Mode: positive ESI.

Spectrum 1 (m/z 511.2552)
84.0426=5; 116.0677=5; 130.0600=15 C4H8N3O2+; 136.0719=12 C3H10N3O3+; 155.0807=6 C7H11N2O2+; 167.1131=7 C4H15N4O3+; 183.1176=8; 183.1458=7; 185.1681=6; 197.1286=7 C10H17N2O2+;
210.1104=7 C11H16NO3+; 211.1405=8 C6H19N4O4+; 217.1360=7; 223.1574=8; 225.1262=6 C16H17O+; 227.1201=100; 228.1232=10; 229.1550=29 C11H21N2O3+; 230.1087=7; 230.1532=7 C15H20NO+;
251.1475=9; 255.1118=72 C15H15N2O2+; 256.1226=23; 262.1424=9 C15H20NO3+; 265.1253=6; 283.1082=17 C16H15N2O3+; 294.1805=6 C15H24N3O3+; 360.2134=8; 365.6754=6; 371.2295=6;
376.1941=9; 386.8629=6; 425.2410=6; 448.2277=5; 476.2617=7; 476.2973=6
Ion C27H35N4O6+, likely [M+H]+ of C27H34N4O6; structure open. A better scan would help confirm this. Retention 5.5 min.

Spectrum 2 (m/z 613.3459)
120.0802=9 C8H10N+; 169.1347=11; 173.1287=19 C8H17N2O2+; 183.1484=7 C10H19N2O+; 195.1121=6 C10H15N2O2+; 197.1288=29 C10H17N2O2+; 198.1299=6; 199.1091=7; 201.1235=27 C9H17N2O3+; 209.0919=5 C10H13N2O3+;
211.1456=5 C16H19+; 212.1041=9; 217.1325=13 C13H17N2O+; 227.1006=12 C10H15N2O4+; 229.1174=5 C10H17N2O4+; 229.1539=10 C11H21N2O3+; 245.1142=100; 246.1154=11; 296.1956=22 C15H26N3O3+; 297.2025=5;
342.1807=25; 343.1844=7; 344.1837=12 C20H26NO4+; 355.1646=7; 358.2104=6 C20H28N3O3+; 375.2405=6 C20H31N4O3+; 395.2691=12; 396.2673=5 C17H38N3O7+; 427.2712=7 C17H39N4O8+; 455.2661=19 C18H39N4O9+;
472.2953=5; 486.2685=5 C24H40NO9+; 492.3158=9 C24H46NO9+; 555.3301=7; 583.3268=26 C28H47N4O9+ (CH2O lost); 584.3253=13
Tentative composition C29H49N4O10+. Retention 5.1 min.

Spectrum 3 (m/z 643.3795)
116.0704=9 C5H10NO2+; 120.0794=12 C8H10N+; 127.0865=12 C6H11N2O+; 136.0749=9 C8H10NO+; 155.0804=34 C7H11N2O2+; 178.1339=54 C10H16N3+; 183.1480=100 C10H19N2O+; 184.1524=10; 206.1279=82 C11H16N3O+; 207.1299=10;
211.1445=89 C11H19N2O2+; 212.1482=14; 217.1358=30; 229.1546=25 C11H21N2O3+; 230.1129=24 C9H16N3O4+; 244.1294=20; 245.1275=20 C14H17N2O2+; 245.1842=13 C12H25N2O3+; 252.1324=10 C12H18N3O3+; 284.1364=17;
291.2177=38 C16H27N4O+; 292.2211=10; 302.1524=15 C21H20NO+; 319.2131=77; 320.2153=22; 326.1699=9 C15H24N3O5+; 326.2095=13 C21H28NO2+; 337.2270=11 C22H29N2O+; 342.2386=72; 343.2404=18;
399.2032=11 C21H27N4O4+; 484.2890=10 C26H38N5O4+; 512.2834=11 C27H38N5O5+; 529.3497=16; 532.2398=14; 643.3873=12
Tentatively CCC(C)C(NC(=O)C1CCCN1C(=O)C(Cc1ccccc1)NC(=O)C1CCCN1C(=O)CN)C(=O)NC(CC(C)C)C(=O)O or a related isomer (C33H50N6O7, [M+H]+). Retention 5.0 min.
Possible structures for C33H50N6O7 [M+H]+ (probability): CCC(C)C(NC(=O)C(NC(=O)C1CCCN1C(=O)C(Cc1ccccc1)NC(=O)C1CCCN1C(=O)CN)C(C)CC)C(=O)O 0.09; CCC(C)C(NC(=O)C1CCCN1C(=O)C(Cc1ccccc1)NC(=O)C1CCCN1C(=O)CN)C(=O)NC(CC(C)C)C(=O)O 0.03; something else 0.88

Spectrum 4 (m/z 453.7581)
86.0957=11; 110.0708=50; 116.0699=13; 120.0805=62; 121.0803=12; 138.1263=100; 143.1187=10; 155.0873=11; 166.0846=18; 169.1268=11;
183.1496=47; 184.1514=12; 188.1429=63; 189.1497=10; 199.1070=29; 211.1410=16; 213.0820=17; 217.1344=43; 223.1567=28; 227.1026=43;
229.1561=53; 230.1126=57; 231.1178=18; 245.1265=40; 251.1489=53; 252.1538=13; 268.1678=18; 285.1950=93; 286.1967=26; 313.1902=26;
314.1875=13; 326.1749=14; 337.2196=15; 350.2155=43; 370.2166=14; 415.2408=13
Fragments with one fitting formula: 120.0805 C8H10N+, 116.0699 C5H10NO2+, 86.0957 C5H12N+. Commonly read as 120.0805 (phenylalanine immonium), though other structures fit. Retention 5.1 min.

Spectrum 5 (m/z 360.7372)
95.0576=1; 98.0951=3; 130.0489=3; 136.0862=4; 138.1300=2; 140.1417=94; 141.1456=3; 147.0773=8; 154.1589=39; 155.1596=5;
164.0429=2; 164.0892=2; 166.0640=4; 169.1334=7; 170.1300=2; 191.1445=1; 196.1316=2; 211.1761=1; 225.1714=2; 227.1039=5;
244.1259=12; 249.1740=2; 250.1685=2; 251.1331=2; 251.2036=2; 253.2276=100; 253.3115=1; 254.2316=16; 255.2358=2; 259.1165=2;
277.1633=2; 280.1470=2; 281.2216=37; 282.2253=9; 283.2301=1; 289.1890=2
Fragments with one fitting formula: 154.1589 C10H20N+, 140.1417 C9H18N+. Retention 5.1 min.

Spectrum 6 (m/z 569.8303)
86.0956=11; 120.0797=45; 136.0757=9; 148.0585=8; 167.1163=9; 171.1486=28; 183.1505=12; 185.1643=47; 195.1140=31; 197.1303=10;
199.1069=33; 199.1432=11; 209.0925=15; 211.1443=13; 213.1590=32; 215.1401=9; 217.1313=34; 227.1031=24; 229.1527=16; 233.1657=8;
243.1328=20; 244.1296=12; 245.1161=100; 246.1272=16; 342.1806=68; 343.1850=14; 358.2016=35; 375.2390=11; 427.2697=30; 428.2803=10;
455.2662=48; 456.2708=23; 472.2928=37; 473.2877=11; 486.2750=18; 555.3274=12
Fragments with one fitting formula: 86.0956 C5H12N+. Retention 5.2 min.

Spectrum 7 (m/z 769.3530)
155.0794=2; 183.1495=5 C10H19N2O+; 198.1276=3 C14H16N+; 201.1261=3 C14H17O+; 205.1151=5 C7H14N6Na+; 211.1404=5; 212.1379=3 C10H18N3O2+; 213.1224=11; 215.1401=4; 226.1189=5;
229.1553=16; 230.1141=7; 233.1259=5; 244.1266=4; 245.1244=7; 263.1447=3; 296.2017=2; 326.2127=5; 340.1656=4; 344.1813=3;
360.1881=3; 365.2151=3; 378.2052=3; 383.2285=4; 398.1764=3; 471.2358=3; 527.2811=10; 528.2855=3; 585.3002=3; 626.2819=3;
668.3932=5; 668.8889=3; 669.9062=2; 672.3036=11 C36H42N5O8+ (C3H8NNaO lost); 673.3044=5; 769.3502=100 C39H50N6NaO9+ precursor
Ion C39H50N6NaO9+, likely [M+Na]+ of C39H50N6O9; structure open. Another ion of the same compound would help confirm this. Retention 5.3 min.

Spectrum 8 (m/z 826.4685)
140.1418=11 C9H18N+; 199.1078=8 C9H15N2O3+; 209.1651=3; 211.1806=16 C12H23N2O+; 217.1327=20 C13H17N2O+; 218.1344=3; 227.1031=29; 229.1182=7; 229.1524=7 C11H21N2O3+; 230.1154=3;
239.1771=68 C18H23+; 240.1787=9; 244.1263=5; 245.1257=15; 247.1284=4; 326.1726=4; 336.2267=19 C18H30N3O3+; 337.2261=5 C22H29N2O+; 342.1797=4; 344.1826=100;
345.1843=12; 346.1831=3; 360.1881=5; 455.2995=12; 471.2265=8 C29H31N2O4+; 483.2978=26; 484.2980=6; 491.2474=9; 583.3360=3; 588.3016=47;
589.2991=16; 590.3077=5; 726.3317=2; 727.3980=3; 811.9353=2; 826.4725=25 C42H64N7O10+ precursor
Ion C42H64N7O10+, likely [M+H]+ of C42H63N7O10; structure open. Retention 5.8 min.

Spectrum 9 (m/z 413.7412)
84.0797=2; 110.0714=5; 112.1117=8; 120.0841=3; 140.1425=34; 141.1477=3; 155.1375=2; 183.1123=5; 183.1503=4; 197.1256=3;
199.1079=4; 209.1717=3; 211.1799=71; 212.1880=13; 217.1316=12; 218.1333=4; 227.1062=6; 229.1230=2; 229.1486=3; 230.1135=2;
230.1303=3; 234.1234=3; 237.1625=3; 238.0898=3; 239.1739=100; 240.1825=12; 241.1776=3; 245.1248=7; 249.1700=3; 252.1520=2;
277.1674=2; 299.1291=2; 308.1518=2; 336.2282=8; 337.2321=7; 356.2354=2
Fragments with one fitting formula: 140.1425 C9H18N+, 112.1117 C7H14N+. Retention 5.5 min.

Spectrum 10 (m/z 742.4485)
120.0793=16 C8H10N+; 127.0850=15 C6H11N2O+; 155.0822=38; 183.1479=81 C10H19N2O+; 211.1443=100 C11H19N2O2+; 212.1039=14; 212.1483=19; 213.0854=11; 215.1379=33 C10H19N2O3+; 217.1339=17 C13H17N2O+;
229.1555=34; 230.1124=28; 231.1704=31 C11H23N2O3+; 244.1309=20; 245.1246=29; 252.1371=13 C17H18NO+; 284.1397=15; 302.1512=38 C21H20NO+; 310.2116=10 C16H28N3O3+; 324.2274=50 C17H30N3O3+;
325.2326=11; 358.2101=14 C20H28N3O3+; 360.1893=17; 370.2157=14; 371.2047=10; 399.2021=27; 441.3069=86; 442.3114=29; 455.2599=13; 484.2936=29;
512.2846=26; 513.2857=17; 597.3871=12; 625.3705=30; 626.3747=12; 742.4479=53 C38H60N7O8+ precursor
Tentatively CCC(C)C(NC(=O)C(NC(=O)C1CCCN1C(=O)C(Cc1ccccc1)NC(=O)C1CCCN1C(=O)CN)C(C)CC)C(=O)NC(C(=O)O)C(C)C or a related isomer (C38H59N7O8, [M+H]+). Retention 5.2 min.
Possible structures for C38H59N7O8 [M+H]+ (probability): CCC(C)C(NC(=O)C(NC(=O)C1CCCN1C(=O)C(Cc1ccccc1)NC(=O)C1CCCN1C(=O)CN)C(C)CC)C(=O)NC(C(=O)O)C(C)C 0.42; CCC(C)C(NC(=O)C1CCCN1C(=O)C(Cc1ccccc1)NC(=O)C1CCCN1C(=O)CN)C(=O)NC(CC(C)C)C(=O)NC(C(=O)O)C(C)C 0.12; something else 0.46

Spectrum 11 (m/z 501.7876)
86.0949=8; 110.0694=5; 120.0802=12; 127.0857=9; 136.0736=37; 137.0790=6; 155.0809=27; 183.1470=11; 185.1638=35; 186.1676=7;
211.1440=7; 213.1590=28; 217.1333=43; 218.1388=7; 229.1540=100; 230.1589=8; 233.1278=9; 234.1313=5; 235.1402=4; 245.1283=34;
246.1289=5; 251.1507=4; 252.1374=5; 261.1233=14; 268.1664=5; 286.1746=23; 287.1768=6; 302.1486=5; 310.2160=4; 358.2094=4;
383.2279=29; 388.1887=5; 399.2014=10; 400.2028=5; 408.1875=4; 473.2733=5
Fragments with one fitting formula: 120.0802 C8H10N+, 86.0949 C5H12N+. Retention 5.3 min.

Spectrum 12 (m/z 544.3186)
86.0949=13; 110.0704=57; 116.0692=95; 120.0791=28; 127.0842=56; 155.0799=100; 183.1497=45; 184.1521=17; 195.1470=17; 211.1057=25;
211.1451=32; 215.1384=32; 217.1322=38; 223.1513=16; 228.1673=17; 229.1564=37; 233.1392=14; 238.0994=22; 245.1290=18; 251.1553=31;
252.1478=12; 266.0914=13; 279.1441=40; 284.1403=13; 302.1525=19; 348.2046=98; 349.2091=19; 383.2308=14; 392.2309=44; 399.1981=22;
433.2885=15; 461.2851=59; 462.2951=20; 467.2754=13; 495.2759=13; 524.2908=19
Fragments with one fitting formula: 116.0692 C5H10NO2+, 86.0949 C5H12N+. Retention 5.3 min.

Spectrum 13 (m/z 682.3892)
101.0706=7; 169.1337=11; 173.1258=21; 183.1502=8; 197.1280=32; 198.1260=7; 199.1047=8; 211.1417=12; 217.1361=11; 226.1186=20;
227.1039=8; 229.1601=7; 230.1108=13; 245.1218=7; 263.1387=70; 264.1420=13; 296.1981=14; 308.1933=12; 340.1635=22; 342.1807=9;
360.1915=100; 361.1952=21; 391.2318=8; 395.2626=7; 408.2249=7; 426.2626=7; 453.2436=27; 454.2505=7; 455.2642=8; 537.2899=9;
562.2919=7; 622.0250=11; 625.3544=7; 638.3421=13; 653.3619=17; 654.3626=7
Fragments with one fitting formula: 169.1337 C9H17N2O+, 101.0706 C4H9N2O+. Retention 5.6 min.

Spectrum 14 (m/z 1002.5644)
136.0742=4; 155.0811=2; 213.1597=8 C11H21N2O2+; 217.1329=6 C13H17N2O+; 229.1543=21 C11H21N2O3+; 230.1582=2; 233.1287=2; 245.1291=7; 261.1231=4; 286.1761=9;
337.2212=2; 365.2191=3; 376.2234=7; 380.1941=4; 383.2296=100; 384.2314=18; 385.2333=3; 388.1898=4; 399.2039=6; 408.1926=7;
473.2756=6; 474.2820=2; 478.2682=2; 530.2959=4; 592.3470=5; 593.3514=2; 620.3447=8; 621.3447=4; 627.3492=49; 628.3531=18;
629.3563=4; 774.4216=4; 775.4236=2; 790.4136=18; 791.4175=8; 1002.5650=49 C52H76N9O11+ precursor
Ion C52H76N9O11+, likely [M+H]+ of C52H75N9O11; structure open. Retention 5.3 min.

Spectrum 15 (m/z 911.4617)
138.1265=2 C9H16N+; 155.0834=1; 183.1473=1; 211.1422=1; 215.1404=3; 217.1202=3; 229.1521=2; 230.1139=2; 244.1349=1; 245.1124=1;
285.2002=1; 286.1999=1; 313.1942=1; 314.1900=1; 326.1703=1; 326.2084=1; 337.2288=1; 344.1812=1; 365.2169=1; 383.2324=1;
397.1972=1; 405.2099=1; 428.2108=1; 453.2446=1; 528.3032=1; 594.3264=1; 596.3345=1; 638.3510=1; 678.4011=1; 798.3791=4;
799.3871=2; 852.4673=1; 907.5131=5; 908.5089=4; 909.4997=2; 911.4623=100 C46H64N8NaO10+ precursor
Ion C46H64N8NaO10+, likely [M+Na]+ of C46H64N8O10; structure open. Another ion of the same compound would help confirm this. Retention 5.0 min.

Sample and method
Organism: Staphylococcus aureus
MS platform: impact
Study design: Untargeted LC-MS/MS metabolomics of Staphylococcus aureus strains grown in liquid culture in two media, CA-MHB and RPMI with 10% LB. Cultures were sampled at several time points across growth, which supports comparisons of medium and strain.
Strain: D712
Medium: CA-MHB
Method: positive polarity, MS2
Time: 5.25 h
Dataset: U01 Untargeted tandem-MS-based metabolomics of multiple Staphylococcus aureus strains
